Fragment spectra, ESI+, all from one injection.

{"spectrumId": "F1", "precursor": 490.1925, "peaks": [[215.107, 1000, "C14H15O2+"], [205.122, 993, "C13H17O2+"], [145.101, 685, "C11H13+"], [233.116, 478], [173.096, 298, "C12H13O+"], [159.117, 278, "C12H15+"], [105.070, 249, "C8H9+"], [337.128, 232, "C17H21O7+"], [187.112, 224, "C13H15O+"], [133.065, 126, "C9H9O+"], [133.101, 111, "C10H13+"], [458.298, 104], [69.034, 92, "C4H5O+"], [258.188, 86], [356.154, 85], [108.866, 81], [69.985, 77], [182.795, 76]]}
Annotation: Ion formula probably C21H32NO12+.

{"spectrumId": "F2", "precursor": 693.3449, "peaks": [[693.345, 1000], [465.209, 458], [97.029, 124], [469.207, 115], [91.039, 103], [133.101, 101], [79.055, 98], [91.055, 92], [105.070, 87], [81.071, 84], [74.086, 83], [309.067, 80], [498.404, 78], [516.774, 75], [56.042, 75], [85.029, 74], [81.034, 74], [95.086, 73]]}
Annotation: By mass alone: 105.070 C8H9+, 97.029 C5H5O2+, 91.039 C3H7O3+, 85.029 C4H5O2+, 81.071 C6H9+, 81.034 C5H5O+, 79.055 C6H7+.

{"spectrumId": "F3", "precursor": 692.3855, "peaks": [[285.169, 1000], [211.133, 942, "C12H19O3+"], [495.295, 738], [193.122, 733, "C12H17O2+"], [81.034, 609, "C5H5O+"], [267.159, 543, "C15H23O4+"], [459.274, 439], [477.284, 384], [83.086, 344, "C6H11+"], [175.112, 285, "C12H15O+"], [95.050, 250, "C6H7O+"], [91.055, 213, "C7H7+"], [157.101, 206, "C12H13+"], [147.117, 203, "C11H15+"], [81.071, 146, "C6H9+"], [85.029, 143, "C4H5O2+"], [111.081, 138, "C7H11O+"], [105.070, 138, "C8H9+"]]}
Annotation: The ion is C33H58NO14+.

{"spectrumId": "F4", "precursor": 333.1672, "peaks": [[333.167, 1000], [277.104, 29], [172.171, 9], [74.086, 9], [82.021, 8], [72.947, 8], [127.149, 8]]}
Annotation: Ion formula probably C17H26NaO5+. This ion alone may not settle the call.

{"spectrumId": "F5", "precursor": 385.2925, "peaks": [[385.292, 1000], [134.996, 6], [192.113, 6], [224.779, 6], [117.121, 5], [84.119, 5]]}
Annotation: Ion formula probably C20H42NaO5+. This ion alone may not settle the call.

{"spectrumId": "F6", "precursor": 673.2870, "peaks": [[551.227, 1000, "C29H33N3O8+•"], [550.219, 546, "C29H32N3O8+"], [293.092, 279], [166.086, 247, "C9H12NO2+"], [478.200, 169], [351.096, 157, "C16H17NO8+•"], [74.097, 142, "C4H12N+"], [446.172, 134, "C25H24N3O5+"], [138.091, 130, "C8H12NO+"], [468.485, 109], [165.863, 109], [221.962, 106], [183.058, 104], [186.914, 97]]}
Annotation: C36H41N4O9+; most likely C36H40N4O9 as [M+H]+. No structure assigned. Class: Tetrapyrroles and derivatives.

{"spectrumId": "F7", "precursor": 643.2769, "peaks": [[611.250, 1000, "C34H35N4O7+"], [204.064, 555, "C9H8N4O2+•"], [325.119, 527, "C18H17N2O4+"], [399.158, 379, "C24H21N3O3+•"], [227.118, 377, "C14H15N2O+"], [287.139, 365, "C16H19N2O3+"], [190.050, 295, "C10H8NO3+"], [172.040, 284, "C10H6NO2+"], [138.091, 276, "C8H12NO+"], [458.174, 258, "C28H26O6+•"], [398.150, 256], [298.315, 245], [490.192, 229], [269.127, 210, "C13H19NO5+•"], [522.220, 196], [72.003, 192], [108.081, 189, "C7H10N+"], [571.536, 173]]}
Annotation: Tentatively Ep-PxB-6, C=CC1=C(C)C(=Cc2[nH]c(C3c4[nH]c(Cc5[nH]c(C=O)c(C)c5CCO)c(C)c4C(=O)C3C(=O)OC)c(CCC(=O)O)c2C)NC1=O (C35H38N4O8, [M+H]+). Class: Tetrapyrroles and derivatives.
Ranked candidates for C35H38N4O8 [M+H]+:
Ep-PxB-6, C=CC1=C(C)C(=Cc2[nH]c(C3c4[nH]c(Cc5[nH]c(C=O)c(C)c5CCO)c(C)c4C(=O)C3C(=O)OC)c(CCC(=O)O)c2C)NC1=O 0.70
not listed 0.30

{"spectrumId": "F8", "precursor": 697.3405, "peaks": [[697.340, 1000, "C33H54NaO14+ precursor"], [469.204, 345], [81.034, 130, "C5H5O+"], [61.029, 94, "C2H5O2+"], [85.029, 90, "C4H5O2+"], [83.086, 68, "C6H11+"], [95.050, 62, "C6H7O+"], [105.070, 61, "C8H9+"], [91.039, 57, "C3H7O3+"], [73.029, 52, "C3H5O2+"], [97.029, 52, "C5H5O2+"], [133.102, 48, "C10H13+"], [91.055, 45, "C7H7+"], [671.588, 43], [67.055, 42, "C5H7+"], [157.101, 42, "C12H13+"], [51.021, 42], [69.034, 39, "C4H5O+"]]}
Annotation: Ion formula probably C33H54NaO14+.

{"spectrumId": "F9", "precursor": 223.0965, "peaks": [[149.023, 1000, "C8H5O3+"], [177.055, 262, "C10H9O3+"], [83.865, 12]]}
Annotation: Tentatively Diethyl phthalate, CCOC(=O)c1ccccc1C(=O)OCC (C12H14O4, [M+H]+). Class: Benzene and substituted derivatives.
Ranked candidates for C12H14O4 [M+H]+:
Diethyl phthalate, CCOC(=O)c1ccccc1C(=O)OCC 0.58
Monobutyl phthalate, CCCCOC(=O)c1ccccc1C(=O)O 0.07
not listed 0.35

{"spectrumId": "F10", "precursor": 666.4214, "peaks": [[205.159, 1000, "C14H21O+"], [469.330, 593], [451.320, 515], [199.148, 384, "C15H19+"], [201.164, 373, "C15H21+"], [119.086, 344, "C9H11+"], [145.101, 336, "C11H13+"], [187.148, 300, "C14H19+"], [177.164, 287, "C13H21+"], [159.117, 240, "C12H15+"], [107.086, 234, "C8H11+"], [405.315, 219], [157.101, 218, "C12H13+"], [121.101, 200, "C9H13+"], [175.148, 177, "C13H19+"], [95.086, 174, "C7H11+"], [173.132, 163, "C13H17+"], [185.132, 139, "C14H17+"]]}
Annotation: Tentatively quadranoside VIII, C=C1C(C)CCC2(C(=O)OC3OC(CO)C(O)C(O)C3O)CCC3(C)C(=CCC4C5(C)CC(O)C(O)C(C)(CO)C5CCC43C)C12 or a related isomer (C36H56O10, [M+NH4]+). Class: Prenol lipids.

{"spectrumId": "F11", "precursor": 713.3355, "peaks": [[713.337, 1000, "C33H54NaO15+ precursor"], [301.089, 516, "C11H18NaO8+"], [385.185, 336, "C17H30NaO8+"], [469.203, 286], [185.042, 282, "C6H10NaO5+"], [541.226, 203, "C24H38NaO12+"], [443.191, 199, "C19H32NaO10+"], [349.163, 196, "C17H26NaO6+"], [243.085, 173, "C9H16NaO6+"], [373.110, 168, "C14H22NaO10+"], [201.038, 126, "C6H10NaO6+"], [315.105, 120, "C12H20NaO8+"], [251.125, 120], [395.167, 91], [433.252, 90], [291.155, 89], [85.029, 88, "C4H5O2+"], [97.029, 83, "C5H5O2+"]]}
Annotation: Ion formula probably C33H54NaO15+.

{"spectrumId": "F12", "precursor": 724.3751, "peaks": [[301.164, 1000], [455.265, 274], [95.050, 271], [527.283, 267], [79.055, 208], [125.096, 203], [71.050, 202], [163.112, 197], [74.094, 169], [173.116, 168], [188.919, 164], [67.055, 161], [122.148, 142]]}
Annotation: By mass alone: 125.096 C8H13O+, 95.050 C6H7O+, 79.055 C6H7+, 71.050 C4H7O+.

{"spectrumId": "F13", "precursor": 177.0547, "peaks": [[149.023, 1000, "C8H5O3+"], [121.029, 45, "C7H5O2+"]]}
Annotation: Ion formula probably C10H9O3+. Possibly formed in the source.

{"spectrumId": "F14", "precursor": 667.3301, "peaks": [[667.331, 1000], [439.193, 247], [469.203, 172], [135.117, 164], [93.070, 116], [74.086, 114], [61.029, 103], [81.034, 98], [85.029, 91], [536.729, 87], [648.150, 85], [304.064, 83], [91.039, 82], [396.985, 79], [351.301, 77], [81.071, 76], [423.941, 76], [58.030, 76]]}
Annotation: Ion formula probably C32H52NaO13+. This spectrum alone may not be enough to confirm it.

{"spectrumId": "F15", "precursor": 611.2466, "peaks": [[611.245, 1000, "C31H40NaO11+ precursor"], [189.052, 608, "C9H10NaO3+"], [414.167, 256, "C21H27NaO7+•"], [203.068, 248, "C10H12NaO3+"], [217.084, 231, "C11H14NaO3+"], [318.105, 156, "C24H14O+•"], [236.132, 155], [598.795, 129], [452.404, 128]]}
Annotation: C31H40NaO11+; most likely C31H40O11 as [M+Na]+. No structure assigned. Class: Dibenzylbutane lignans.

{"spectrumId": "F16", "precursor": 668.4369, "peaks": [[205.159, 1000, "C14H21O+"], [201.164, 995, "C15H21+"], [407.330, 500], [471.345, 488], [187.148, 485, "C14H19+"], [425.340, 468], [453.336, 419], [147.117, 357, "C11H15+"], [189.164, 291, "C14H21+"], [119.086, 289, "C9H11+"], [177.164, 271, "C13H21+"], [133.101, 197, "C10H13+"], [223.170, 176, "C14H23O2+"], [213.164, 162, "C16H21+"], [107.086, 156, "C8H11+"], [95.086, 155, "C7H11+"], [131.086, 155, "C10H11+"], [443.349, 150]]}
Annotation: C36H62NO10+; most likely C36H58O10 as [M+NH4]+. No structure assigned. Class: Prenol lipids.
Ranked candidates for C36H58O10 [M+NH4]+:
Pedunculoside, CC1CCC2(C(=O)OC3OC(CO)C(O)C(O)C3O)CCC3(C)C(=CCC4C5(C)CCC(O)C(C)(CO)C5CCC43C)C2C1(C)O 0.12
CC1(C)CCC2(C(=O)OC3OC(CO)C(O)C(O)C3O)CCC3(C)C(=CCC4C5(C)CC(O)C(O)C(C)(C)C5CCC43C)C2C1O 0.07
CC1(C)CCC2(C(=O)O)CCC3(C)C(=CCC4C5(C)CC(O)C(OC6OC(CO)C(O)C(O)C6O)C(C)(CO)C5CCC43C)C2C1 0.06
not listed 0.75

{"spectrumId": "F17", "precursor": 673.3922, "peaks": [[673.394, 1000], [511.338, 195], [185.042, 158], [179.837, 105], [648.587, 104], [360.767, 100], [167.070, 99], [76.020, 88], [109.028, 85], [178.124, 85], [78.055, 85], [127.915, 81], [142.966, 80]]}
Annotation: Ion formula probably C36H58NaO10+.

{"spectrumId": "F18", "precursor": 708.3801, "peaks": [[211.133, 1000, "C12H19O3+"], [193.123, 995, "C12H17O2+"], [81.034, 904, "C5H5O+"], [301.164, 682], [285.170, 634, "C15H25O5+"], [83.086, 568, "C6H11+"], [67.055, 484, "C5H7+"], [511.291, 408, "C27H43O9+"], [95.050, 370, "C6H7O+"], [81.071, 334, "C6H9+"], [91.055, 333, "C7H7+"], [157.101, 316, "C12H13+"], [439.269, 310, "C24H39O7+"], [85.029, 285, "C4H5O2+"], [175.112, 282, "C12H15O+"], [267.160, 280, "C15H23O4+"], [129.055, 256, "C6H9O3+"], [79.055, 253, "C6H7+"]]}
Annotation: C33H58NO15+; most likely C33H54O15 as [M+NH4]+. No structure assigned.

{"spectrumId": "F19", "precursor": 363.3106, "peaks": [[95.086, 1000, "C7H11+"], [81.071, 944, "C6H9+"], [137.133, 655, "C10H17+"], [309.279, 607, "C20H37O2+"], [123.117, 594, "C9H15+"], [327.290, 571, "C20H39O3+"], [291.269, 569, "C20H35O+"], [109.101, 359, "C8H13+"], [135.117, 359, "C10H15+"], [69.071, 354, "C5H9+"], [107.086, 322, "C8H11+"], [274.247, 258], [106.107, 251], [121.101, 247, "C9H13+"], [263.082, 225], [242.020, 218], [149.132, 212, "C11H17+"], [172.855, 205]]}
Annotation: Ion formula probably C20H43O5+.
Ranked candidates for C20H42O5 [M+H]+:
COCC(C)CC(O)CCCCOCCCCC(O)CC(C)COC 0.13
COC(C)(C)CC(O)CCCCOCCCCC(O)CC(C)(C)OC 0.05
14-ethyloctadecane-1,3,6,9,12-pentol, CCCCC(CC)CC(O)CCC(O)CCC(O)CCC(O)CCO 0.04
3-[1,1-bis(2-methoxyethoxy)propyl]undecan-1-ol, CCCCCCCCC(CCO)C(CC)(OCCOC)OCCOC 0.03
not listed 0.75

{"spectrumId": "F20", "precursor": 262.2377, "peaks": [[262.238, 1000, "C14H32NO3+ precursor"], [214.216, 362, "C13H28NO+"], [88.076, 92, "C4H10NO+"], [74.061, 64, "C3H8NO+"], [122.081, 60, "C4H12NO3+"], [56.050, 51, "C3H6N+"], [58.066, 41, "C3H8N+"], [57.071, 33, "C4H9+"], [118.087, 31, "C5H12NO2+"], [71.086, 17, "C5H11+"], [244.226, 16], [86.060, 14], [60.045, 10], [85.102, 8]]}
Annotation: Tentatively N,N-bis(2-hydroxyethyl)decan-1-amine oxide, CCCCCCCCCC[N+]([O-])(CCO)CCO or a related isomer (C14H31NO3, [M+H]+).
Ranked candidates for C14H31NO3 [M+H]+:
N,N-bis(2-hydroxyethyl)decan-1-amine oxide, CCCCCCCCCC[N+]([O-])(CCO)CCO 0.65
not listed 0.35

{"spectrumId": "F21", "precursor": 559.2515, "peaks": [[559.251, 1000, "C28H40NaO10+ precursor"], [349.090, 36, "C15H18NaO8+"], [72.007, 16], [127.046, 14]]}
Annotation: C28H40NaO10+; most likely C28H40O10 as [M+Na]+. No structure assigned.

{"spectrumId": "F22", "precursor": 854.4380, "peaks": [[211.133, 1000, "C12H19O3+"], [193.122, 953, "C12H17O2+"], [81.034, 785, "C5H5O+"], [285.169, 692, "C15H25O5+"], [495.295, 674], [267.159, 528, "C15H23O4+"], [83.086, 498, "C6H11+"], [459.274, 400, "C27H39O6+"], [477.284, 360], [175.112, 327, "C12H15O+"], [95.050, 307, "C6H7O+"], [157.101, 278, "C12H13+"], [91.055, 266, "C7H7+"], [147.117, 233, "C11H15+"], [85.029, 221, "C4H5O2+"], [119.086, 186, "C9H11+"], [131.085, 177, "C10H11+"], [79.055, 175, "C6H7+"]]}
Annotation: Ion formula probably C39H68NO19+.

{"spectrumId": "F23", "precursor": 587.2829, "peaks": [[587.283, 1000, "C30H44NaO10+ precursor"], [349.090, 325, "C15H18NaO8+"], [217.798, 74], [394.892, 66], [319.745, 64], [201.015, 59]]}
Annotation: C30H44NaO10+; most likely C30H44O10 as [M+Na]+. No structure assigned.

{"spectrumId": "F24", "precursor": 535.2880, "peaks": [[535.288, 1000, "C27H44NaO9+ precursor"], [251.125, 181, "C12H20NaO4+"], [307.151, 89], [57.002, 46], [346.224, 40], [84.992, 40, "C3HO3+"]]}
Annotation: Ion formula probably C27H44NaO9+.

{"spectrumId": "F25", "precursor": 350.2303, "peaks": [[350.230, 1000, "C18H33NNaO4+ precursor"], [81.019, 546, "CH5O4+"], [262.141, 457, "C13H21NNaO3+"], [220.131, 351, "C11H19NNaO2+"], [94.027, 167, "C3H5NNaO+"], [194.115, 157, "C9H17NNaO2+"], [165.113, 99, "C7H17O4+"], [332.218, 67], [180.101, 67, "C8H15NNaO2+"], [87.038, 45], [136.073, 44, "C6H11NNaO+"], [90.976, 40], [60.964, 40]]}
Annotation: C18H33NNaO4+; most likely C18H33NO4 as [M+Na]+. No structure assigned.
Ranked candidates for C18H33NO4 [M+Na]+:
CCCCCC=CCC(=CCCCCCCCC(=O)O)N(O)O 0.07
9-hydroxy-10-nitrooctadec-12-enal, CCCCCC=CCC(C(O)CCCCCCCC=O)[N+](=O)[O-] 0.05
not listed 0.88
